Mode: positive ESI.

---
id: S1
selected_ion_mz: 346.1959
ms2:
  120.0793: 9  # C8H10N+
  121.0633: 8
  127.0866: 29  # C6H11N2O+
  129.1012: 17  # C6H13N2O+
  130.0882: 14
  132.1038: 12
  141.1029: 15  # C7H13N2O+
  142.0296: 7
  142.0845: 47  # C7H12NO2+
  155.1130: 8
  156.1008: 28  # C8H14NO2+
  158.0780: 7
  169.0965: 17  # C8H13N2O2+
  170.0848: 10
  183.1121: 17  # C9H15N2O2+
  187.1073: 100  # C8H15N2O3+
  188.0817: 8  # C10H10N3O+
  188.1052: 9  # C12H14NO+
  190.1009: 8
  198.0722: 10  # C4H12N3O6+
  199.1067: 8  # C9H15N2O3+
  201.1231: 84  # C9H17N2O3+
  202.1235: 13
  229.1189: 12  # C10H17N2O4+
  229.1594: 9
  231.1698: 9  # C11H23N2O3+
  247.1259: 13  # C10H19N2O5+
  283.1109: 9
Result: Tentative composition C15H28N3O6+. This scan alone may not settle the call. Confidence 0.70. Elutes at 163 s.
Possible structures for C15H27N3O6 [M+H]+ (probability): Val-Asp-Ile, CCC(C)C(NC(=O)C(CC(=O)O)NC(=O)C(N)C(C)C)C(=O)O (0.10); Asp-Val-Leu, CC(C)CC(NC(=O)C(NC(=O)C(N)CC(=O)O)C(C)C)C(=O)O (0.04); Leu-Asp-Val, CC(C)CC(N)C(=O)NC(CC(=O)O)C(=O)NC(C(=O)O)C(C)C (0.03); something else (0.83)

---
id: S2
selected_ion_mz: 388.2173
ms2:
  116.0707: 13  # C5H10NO2+
  128.1052: 7
  132.1018: 12  # C6H14NO2+
  141.0639: 19
  144.0793: 8  # C10H10N+
  158.0893: 10
  159.0931: 8  # C10H11N2+
  164.1080: 7  # C10H14NO+
  169.0597: 15  # C7H9N2O3+
  170.0843: 8
  186.0870: 24  # C7H12N3O3+
  188.0726: 10  # C11H10NO2+
  189.1221: 9  # C8H17N2O3+
  193.1017: 7
  195.0771: 14  # C9H11N2O3+
  199.1049: 10  # C4H15N4O5+
  203.0633: 7
  203.1385: 8  # C9H19N2O3+
  212.1022: 18  # C9H14N3O3+
  212.1268: 16
  229.1532: 12  # C11H21N2O3+
  230.1373: 100  # C11H20NO4+
  240.0970: 7  # C10H14N3O4+
  242.1017: 8  # C11H16NO5+
  307.1645: 41
  337.1694: 7
  355.1853: 24
  373.1875: 8
Result: Tentative composition C16H30N5O6+. This scan alone may not settle the call. Confidence 0.61. Elutes at 63 s.

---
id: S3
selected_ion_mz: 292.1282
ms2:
  102.0430: 11
  103.0595: 13
  107.0498: 15  # C7H7O+
  110.0710: 43  # C5H8N3+
  119.0472: 23
  120.0801: 34  # C8H10N+
  130.0624: 15
  131.9281: 12
  132.0818: 13  # C9H10N+
  136.0765: 86  # C8H10NO+
  144.0807: 100  # C10H10N+
  146.0589: 86  # C9H8NO+
  156.0787: 17
  158.0843: 11
  159.0695: 15
  159.0937: 29
  160.0754: 13  # C10H10NO+
  165.0813: 14
  167.0974: 16
  178.8654: 11
  186.0889: 15
  187.1101: 11
  188.0709: 74  # C11H10NO2+
  189.0728: 15
  205.0977: 12  # C11H13N2O2+
  206.0053: 14
  217.1046: 11
  226.1085: 14  # C11H16NO4+
Result: Likely formula C14H17N3O4 ([M+H]+, ion C14H18N3O4+). This scan alone may not settle the call. Confidence 0.76. Elutes at 106 s.
Possible structures for C14H17N3O4 [M+H]+ (probability): NC(CO)C(=O)NC(Cc1c[nH]c2ccccc12)C(=O)O (0.18); something else (0.82)

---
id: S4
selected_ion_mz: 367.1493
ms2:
  110.0703: 19
  118.0652: 16  # C8H8N+
  120.0802: 22  # C8H10N+
  129.1013: 10  # C6H13N2O+
  130.0652: 31  # C9H8N+
  132.0788: 14
  136.0732: 11
  143.0732: 10
  144.0795: 45  # C10H10N+
  146.0589: 90  # C9H8NO+
  147.0626: 10
  152.0685: 10
  156.0796: 35  # C11H10N+
  159.0926: 13  # C10H11N2+
  168.0768: 11
  170.0579: 20
  172.0597: 11  # C7H10NO4+
  184.0719: 11
  188.0693: 100  # C11H10NO2+
  189.0730: 18
  198.0883: 15
  202.0805: 11
  223.1539: 14
  229.0959: 30  # C13H13N2O2+
  230.0754: 10
  258.1108: 14  # C15H16NO3+
  296.0901: 11  # C17H14NO4+
  332.1111: 12  # C17H18NO6+
Result: Tentatively 1-beta-D-Glucopyranosyl-L-tryptophan, NC(Cc1cn(C2OC(CO)C(O)C(O)C2O)c2ccccc12)C(=O)O (C17H22N2O7, [M+H]+). Confidence 0.68. Elutes at 57 s.
Possible structures for C17H22N2O7 [M+H]+ (probability): 1-beta-D-Glucopyranosyl-L-tryptophan, NC(Cc1cn(C2OC(CO)C(O)C(O)C2O)c2ccccc12)C(=O)O (0.68); Tryptophan 2-C-mannoside, NC(Cc1c(C2OC(CO)C(O)C(O)C2O)[nH]c2ccccc12)C(=O)O (0.09); something else (0.23)

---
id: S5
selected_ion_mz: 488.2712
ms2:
  110.0704: 33  # C5H8N3+
  129.0654: 45  # C5H9N2O2+
  129.1017: 57  # C6H13N2O+
  141.0674: 27  # C6H9N2O2+
  143.1152: 42
  157.1312: 35
  159.0766: 90  # C6H11N2O3+
  167.0812: 27  # C8H11N2O2+
  171.1123: 63  # C8H15N2O2+
  183.1134: 60  # C9H15N2O2+
  187.0699: 76
  187.1039: 35
  197.1276: 45  # C10H17N2O2+
  200.1362: 92
  201.1260: 50
  203.1402: 49  # C9H19N2O3+
  212.1022: 28  # C9H14N3O3+
  213.0867: 36  # C9H13N2O4+
  213.1252: 29
  215.1415: 39
  216.1203: 42
  231.0986: 63  # C9H15N2O5+
  240.0957: 32
  258.1089: 49  # C10H16N3O5+
  259.0903: 57
  286.1361: 100  # C7H20N5O7+
  287.1366: 28
  357.1758: 30  # C15H25N4O6+
Result: Likely formula C21H37N5O8 ([M+H]+, ion C21H38N5O8+). This scan alone may not settle the call. Confidence 0.78. Elutes at 171 s.

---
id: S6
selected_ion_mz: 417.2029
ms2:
  110.0691: 24
  120.0794: 23  # C8H10N+
  123.0456: 39  # C7H7O2+
  129.1020: 27  # C6H13N2O+
  130.0635: 18  # C9H8N+
  130.1015: 12
  136.0776: 17  # C8H10NO+
  143.0471: 20
  143.1189: 14  # C7H15N2O+
  157.1355: 11
  158.0820: 17  # C7H12NO3+
  159.0914: 38  # C10H11N2+
  165.0538: 32  # C9H9O3+
  166.0595: 11
  169.0717: 12  # C5H13O6+
  170.0624: 15
  179.0156: 13
  187.1096: 12
  188.0726: 17  # C11H10NO2+
  201.1225: 13  # C9H17N2O3+
  213.1232: 12  # C10H17N2O3+
  215.1375: 22  # C10H19N2O3+
  235.1454: 12
  236.1276: 100  # C13H18NO3+
  237.1307: 24
  241.1298: 13
  253.1558: 77
  264.1392: 17  # C18H18NO+
Result: Likely formula C22H28N2O6 ([M+H]+, ion C22H29N2O6+). This scan alone may not settle the call. Confidence 0.88. Elutes at 219 s.
Possible structures for C22H28N2O6 [M+H]+ (probability): O=C(CCc1ccc(O)c(O)c1)NCCCCNC(=O)CCc1ccc(O)c(O)c1 (in silico) (0.17); O=C(CCc1ccc(O)cc1O)NCCCCNC(=O)CCc1ccc(O)cc1O (0.03); something else (0.80)

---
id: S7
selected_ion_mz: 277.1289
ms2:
  110.0681: 4
  120.0798: 5  # C8H10N+
  123.0654: 18  # C5H7N4+
  132.0430: 4
  146.0615: 3
  149.0215: 4
  159.0481: 4
  161.0848: 4
  187.0968: 5  # C10H11N4+
  188.1058: 4  # C12H14NO+
  189.0745: 3
  215.0883: 5
  216.0983: 15
  217.0968: 4
  218.0781: 3
  219.0858: 16  # C10H11N4O2+
  231.0885: 5  # C11H11N4O2+
  232.0953: 12
  233.1022: 14  # C11H13N4O2+
  234.1131: 5
  243.0887: 5  # C12H11N4O2+
  244.0930: 11
  245.1029: 6  # C12H13N4O2+
  247.0833: 6  # C11H11N4O3+
  261.0977: 100  # C12H13N4O3+
  262.1025: 56
  263.1071: 6
  277.1274: 35  # C13H17N4O3+ precursor
Result: [M+H]+ of C13H16N4O3; a weak lead is 3-Desmethyltrimethoprim, COc1cc(Cc2cnc(N)nc2N)cc(O)c1OC or something close to it. Confidence 0.66. Elutes at 93 s.
Possible structures for C13H16N4O3 [M+H]+ (probability): 4-Desmethyltrimethoprim, COc1cc(Cc2cnc(N)nc2N)cc(OC)c1O (0.27); 3-Desmethyltrimethoprim, COc1cc(Cc2cnc(N)nc2N)cc(O)c1OC (0.10); 5-[(2,6-diaminopyrimidin-4-yl)methyl]-2,3-dimethoxyphenol, COc1cc(Cc2cc(=N)[nH]c(=N)[nH]2)cc(O)c1OC (in silico) (0.03); something else (0.60)

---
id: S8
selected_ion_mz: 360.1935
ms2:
  110.0697: 8  # C5H8N3+
  113.1081: 7  # C6H13N2+
  116.0701: 19  # C5H10NO2+
  120.0814: 45  # C8H10N+
  129.1011: 7  # C6H13N2O+
  130.0872: 13  # C6H12NO2+
  132.0805: 8  # C9H10N+
  138.0897: 7  # C8H12NO+
  141.1013: 39  # C7H13N2O+
  155.1170: 34  # C8H15N2O+
  156.1007: 37  # C8H14NO2+
  159.0930: 8  # C10H11N2+
  166.0874: 15  # C9H12NO2+
  170.0537: 10
  172.1145: 17
  182.1255: 7
  183.1108: 29  # C9H15N2O2+
  188.0685: 8
  200.1389: 41  # C9H18N3O2+
  201.1225: 100  # C9H17N2O3+
  202.1258: 15
  213.1239: 76  # C10H17N2O3+
  214.1254: 9
  217.1348: 20  # C13H17N2O+
  228.1564: 7
  231.1659: 8
  263.1383: 7  # C14H19N2O3+
  325.1739: 8
Result: Likely formula C19H25N3O4 ([M+H]+, ion C19H26N3O4+). Confidence 0.81. Elutes at 207 s.
Possible structures for C19H25N3O4 [M+H]+ (probability): Pro-Phe-Pro, O=C(NC(Cc1ccccc1)C(=O)N1CCCC1C(=O)O)C1CCCN1 (0.47); Phe-Pro-Pro, NC(Cc1ccccc1)C(=O)N1CCCC1C(=O)N1CCCC1C(=O)O (0.05); something else (0.48)

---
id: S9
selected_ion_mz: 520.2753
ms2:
  102.0531: 24
  104.0507: 23  # C7H6N+
  110.0709: 45  # C5H8N3+
  116.0707: 20  # C5H10NO2+
  120.0797: 60  # C8H10N+
  129.1044: 36
  136.0765: 23  # C8H10NO+
  143.1177: 74  # C7H15N2O+
  157.1352: 28  # C8H17N2O+
  171.1127: 35  # C8H15N2O2+
  183.1498: 35  # C10H19N2O+
  185.1290: 39  # C9H17N2O2+
  197.1272: 39  # C10H17N2O2+
  201.1219: 24
  203.1003: 100
  213.0877: 22  # C9H13N2O4+
  213.1210: 27
  215.1386: 37  # C10H19N2O3+
  223.1084: 22  # C11H15N2O3+
  223.1523: 32
  230.0780: 32  # C8H12N3O5+
  251.1492: 26
  258.1095: 29
  278.1467: 23
  279.1363: 71
  281.1224: 25  # C12H17N4O4+
  312.1961: 31  # C20H26NO2+
  343.1674: 31
Result: Tentative composition C25H38N5O7+. This scan alone may not settle the call. Confidence 0.68. Elutes at 208 s.

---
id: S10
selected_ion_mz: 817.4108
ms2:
  147.0771: 6  # C5H11N2O3+
  169.1339: 3
  199.1074: 4
  213.1205: 4
  246.1401: 3
  249.1248: 5
  266.1891: 6
  277.1203: 5
  294.1811: 13  # C15H24N3O3+
  296.1614: 5
  343.1964: 13
  423.2273: 3
  440.2520: 100
  441.2566: 33
  442.2560: 5
  541.2941: 6
  542.3024: 5
  671.3375: 3
  815.4096: 3
  817.4116: 12
Result: Tentative composition C38H57N8O12+. Confidence 0.69. Elutes at 218 s.
Possible structures for C38H56N8O12 [M+H]+ (probability): CC(C)C(NC(=O)C1CCCN1C(=O)C1CCCN1C(=O)C(NC(=O)C(Cc1ccccc1)NC(=O)C(N)CCC(=O)O)C(C)O)C(=O)NC(CCC(N)=O)C(=O)O (in silico) (0.15); something else (0.85)

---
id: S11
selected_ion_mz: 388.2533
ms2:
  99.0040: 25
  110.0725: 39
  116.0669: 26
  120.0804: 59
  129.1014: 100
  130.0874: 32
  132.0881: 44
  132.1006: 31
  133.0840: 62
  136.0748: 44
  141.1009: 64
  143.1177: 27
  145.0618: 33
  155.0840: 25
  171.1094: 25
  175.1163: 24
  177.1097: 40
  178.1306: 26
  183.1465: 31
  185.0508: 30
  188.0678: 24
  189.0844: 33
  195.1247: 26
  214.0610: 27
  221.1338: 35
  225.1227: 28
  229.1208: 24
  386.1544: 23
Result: Tentative composition C16H38NO9+. This scan alone may not settle the call. Some main peaks are unassigned, so the spectrum may be mixed. Elutes at 190 s.

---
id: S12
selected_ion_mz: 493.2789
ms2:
  98.0947: 5  # C6H12N+
  100.0767: 6  # C5H10NO+
  110.0721: 4  # C5H8N3+
  112.1112: 6  # C7H14N+
  119.0485: 5  # C8H7O+
  120.0550: 6  # C6H6N3+
  120.0804: 14  # C8H10N+
  129.1025: 6  # C6H13N2O+
  129.1385: 5  # C7H17N2+
  136.0742: 6
  143.1172: 5  # C7H15N2O+
  155.1171: 23  # C8H15N2O+
  173.1274: 4  # C8H17N2O2+
  195.0757: 5  # C9H11N2O3+
  212.1712: 5
  223.0780: 5  # C15H11O2+
  229.2011: 17  # C11H25N4O+
  251.0695: 14  # C16H11O3+
  265.0864: 54  # C17H13O3+
  266.0894: 8
  279.1606: 6
  322.1443: 10  # C20H20NO3+
  419.1893: 7
  450.2304: 4
  464.2510: 14  # C27H34N3O4+
  476.2513: 7  # C28H34N3O4+
  477.2466: 5  # C27H33N4O4+
  493.2805: 100  # C28H37N4O4+ precursor
Result: [M+H]+ of C28H36N4O4; a weak lead is O=C1CC2NCCCNCCCCN(CCCN1)C(=O)C1c3c(cccc32)OC1c1ccc(O)cc1 or something close to it. Confidence 0.50. Elutes at 205 s.
Possible structures for C28H36N4O4 [M+H]+ (probability): O=C1C2c3cc(ccc3OC2c2ccc(O)cc2)C2CC(O)=NCCCN1CCCCNCCCN2 (0.27); O=C1CC2NCCCNCCCCN(CCCN1)C(=O)C=Cc1ccc(O)c(c1)Oc1ccc2cc1 (0.15); O=C1CC2NCCCNCCCCN(CCCN1)C(=O)C1c3c(cccc32)OC1c1ccc(O)cc1 (0.14); something else (0.44)

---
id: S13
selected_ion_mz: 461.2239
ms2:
  110.0703: 16  # C5H8N3+
  120.0822: 14  # C8H10N+
  129.1027: 8  # C6H13N2O+
  130.0868: 6  # C6H12NO2+
  139.0437: 6
  142.0855: 13  # C7H12NO2+
  152.0751: 6
  159.0881: 6  # C5H11N4O2+
  164.1102: 7
  185.1655: 7  # C10H21N2O+
  187.1067: 100  # C8H15N2O3+
  187.1386: 6
  188.1095: 11
  192.0804: 6  # C14H10N+
  195.0846: 6
  201.1242: 23  # C9H17N2O3+
  212.0908: 12  # C10H14NO4+
  212.1407: 6
  215.1024: 15  # C9H15N2O4+
  229.1146: 6  # C5H17N4O6+
  237.1262: 6
  247.1285: 15  # C10H19N2O5+
  251.1438: 9
  273.1264: 6  # C8H21N2O8+
  303.1353: 7  # C16H19N2O4+
  304.1294: 6
  330.1290: 6  # C13H20N3O7+
  350.2157: 6  # C16H32NO7+
Result: Tentative composition C19H33N4O9+. This scan alone may not settle the call. Confidence 0.70. Elutes at 189 s.

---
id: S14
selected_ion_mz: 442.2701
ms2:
  107.0490: 14  # C7H7O+
  120.0793: 5  # C8H10N+
  149.0598: 7  # C9H9O2+
  205.1332: 16  # C12H17N2O+
  206.1178: 100  # C12H16NO2+
  207.1202: 15
  220.1338: 10  # C13H18NO2+
  223.1437: 5  # C12H19N2O2+
  276.2080: 15  # C16H26N3O+
  277.1919: 16
  294.2176: 10  # C16H28N3O2+
  425.2441: 7  # C25H33N2O4+
  442.2712: 29  # C25H36N3O4+ precursor
Result: Likely formula C25H35N3O4 ([M+H]+, ion C25H36N3O4+). Likely class: Phenols. Confidence 0.86. Elutes at 220 s.
Possible structures for C25H35N3O4 [M+H]+ (probability): NCCCCN(CCCNC(=O)CCc1ccc(O)cc1)C(=O)CCc1ccc(O)cc1 (in silico) (0.11); O=C(CCc1ccc(O)cc1)NCCCCNCCCNC(=O)CCc1ccc(O)cc1 (in silico) (0.05); something else (0.84)

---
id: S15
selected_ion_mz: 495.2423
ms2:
  120.0808: 10  # C8H10N+
  127.0382: 7  # C6H7O3+
  129.1024: 11  # C6H13N2O+
  136.0755: 21  # C8H10NO+
  141.0950: 7
  142.0850: 12
  152.1019: 6  # C4H14N3O3+
  165.0552: 10  # C9H9O3+
  169.0956: 13  # C8H13N2O2+
  173.1288: 7  # C8H17N2O2+
  182.0799: 28
  183.1089: 6  # C4H15N4O4+
  187.1065: 100  # C8H15N2O3+
  188.1099: 14
  198.1113: 7  # C10H16NO3+
  199.1030: 8  # C4H15N4O5+
  213.0885: 10
  215.0998: 75  # C4H15N4O6+
  215.1413: 7
  216.1185: 9
  220.1074: 7  # C11H14N3O2+
  230.1055: 7
  231.1351: 7
  252.1352: 8  # C12H18N3O3+
  281.1443: 14  # C9H21N4O6+
  292.1232: 6
  293.1424: 6  # C10H21N4O6+
  366.1570: 7  # C18H24NO7+
Result: Tentative composition C23H35N4O8+. This scan alone may not settle the call. Confidence 0.56. Elutes at 179 s.

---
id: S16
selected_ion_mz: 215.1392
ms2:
  91.0535: 8  # C7H7+
  93.0521: 9
  96.0783: 8
  97.0773: 9  # C5H9N2+
  98.0972: 8  # C6H12N+
  107.0748: 9
  108.0448: 22  # C6H6NO+
  108.0799: 8  # C7H10N+
  110.0624: 8
  113.0446: 28
  121.0987: 8  # C4H13N2O2+
  122.0952: 22  # C8H12N+
  123.0842: 9
  124.0742: 16  # C7H10NO+
  126.0612: 13
  126.0903: 23  # C7H12NO+
  127.0913: 13
  139.0613: 8
  142.0376: 9
  142.0883: 8
  150.0919: 52  # C9H12NO+
  151.0871: 8  # C8H11N2O+
  156.0802: 9
  168.1011: 100  # C9H14NO2+
  169.1116: 13
  179.0813: 19
  180.1203: 8
  188.0924: 9
Result: Tentative composition C10H19N2O3+. This scan alone may not settle the call. Confidence 0.71. Elutes at 196 s.

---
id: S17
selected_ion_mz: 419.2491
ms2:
  110.0690: 38
  116.0712: 83  # C5H10NO2+
  120.0801: 30  # C8H10N+
  126.0552: 28  # C6H8NO2+
  129.1018: 19  # C6H13N2O+
  136.0746: 21  # C8H10NO+
  141.0668: 23  # C6H9N2O2+
  143.0828: 27  # C6H11N2O2+
  161.0918: 62  # C6H13N2O3+
  171.0763: 100  # C7H11N2O3+
  173.1275: 56  # C8H17N2O2+
  183.1103: 27  # C4H15N4O4+
  185.1644: 23  # C10H21N2O+
  188.0681: 29
  189.0850: 70  # C7H13N2O4+
  190.0889: 31
  195.0854: 21
  201.1233: 39  # C9H17N2O3+
  207.0814: 20  # C15H11O+
  207.1097: 30  # C6H15N4O4+
  215.1368: 17  # C10H19N2O3+
  229.1464: 19  # C13H17N4+
  231.1695: 59  # C11H23N2O3+
  232.1759: 22
  239.1348: 17  # C7H19N4O5+
  242.1502: 29  # C11H20N3O3+
  270.1437: 54  # C12H20N3O4+
  271.1426: 20
Result: [M+H]+ of C18H34N4O7; a weak lead is CC(C)CC(NC(=O)C(NC(=O)C(NC(=O)C(N)CO)C(C)O)C(C)C)C(=O)O or something close to it. This scan alone may not settle the call. Confidence 0.50. Elutes at 161 s.
Possible structures for C18H34N4O7 [M+H]+ (probability): CC(C)CC(NC(=O)C(NC(=O)C(NC(=O)C(N)CO)C(C)O)C(C)C)C(=O)O (0.18); CCC(C)C(NC(=O)C(NC(=O)C(NC(=O)C(N)CO)C(C)O)C(C)C)C(=O)O (in silico) (0.03); something else (0.79)

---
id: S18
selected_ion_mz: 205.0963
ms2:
  72.9903: 3
  107.0473: 8  # C7H7O+
  116.0498: 35  # C8H6N+
  121.0021: 4
  123.0662: 4
  124.9877: 4
  125.0832: 4
  132.9209: 3
  134.0596: 22  # C8H8NO+
  134.0913: 4
  138.0587: 3
  141.0204: 3
  144.0440: 45  # C9H6NO+
  145.0485: 3
  148.0388: 10  # C8H6NO2+
  149.0243: 4
  154.0477: 4
  159.0515: 5
  159.0851: 3
  160.0960: 4
  161.0027: 3
  161.0479: 3
  161.8083: 3
  162.0537: 100  # C9H8NO2+
  164.0459: 3
  167.9568: 3
  185.1024: 4
  198.0897: 4
Result: Likely formula C11H12N2O2 ([M+H]+, ion C11H13N2O2+). Confidence 0.83. Elutes at 123 s.

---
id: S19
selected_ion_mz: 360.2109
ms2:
  102.0570: 18
  116.0695: 19  # C5H10NO2+
  118.0870: 21  # C5H12NO2+
  129.0638: 35
  129.1010: 26  # C6H13N2O+
  130.0816: 18
  141.0692: 18  # C11H9+
  143.1183: 18  # C7H15N2O+
  152.1074: 12  # C9H14NO+
  158.0800: 17  # C7H12NO3+
  159.0479: 27
  168.0518: 16  # C4H10NO6+
  170.1161: 28  # C9H16NO2+
  181.0591: 13  # C8H9N2O3+
  182.1293: 19  # C9H16N3O+
  183.1108: 42  # C9H15N2O2+
  197.1286: 67  # C10H17N2O2+
  199.1036: 14
  201.1218: 21  # C9H17N2O3+
  210.1226: 20  # C10H16N3O2+
  215.1384: 100  # C10H19N2O3+
  216.1447: 12
  230.1588: 13
  240.1385: 12
  241.1430: 12  # C13H21O4+
  279.1476: 12
  294.1799: 12  # C15H24N3O3+
  309.1768: 13
Result: Likely formula C16H29N3O6 ([M+H]+, ion C16H30N3O6+). This scan alone may not settle the call. Confidence 0.81. Elutes at 133 s.

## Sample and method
Listed for the study as a whole: Homo sapiens, Rattus norvegicus
MS platform: maXis
Preparation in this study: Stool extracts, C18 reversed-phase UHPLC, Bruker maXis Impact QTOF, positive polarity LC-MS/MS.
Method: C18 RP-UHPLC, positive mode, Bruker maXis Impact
Material: stool
Data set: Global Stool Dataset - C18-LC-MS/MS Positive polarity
Tags: Stool
Accession: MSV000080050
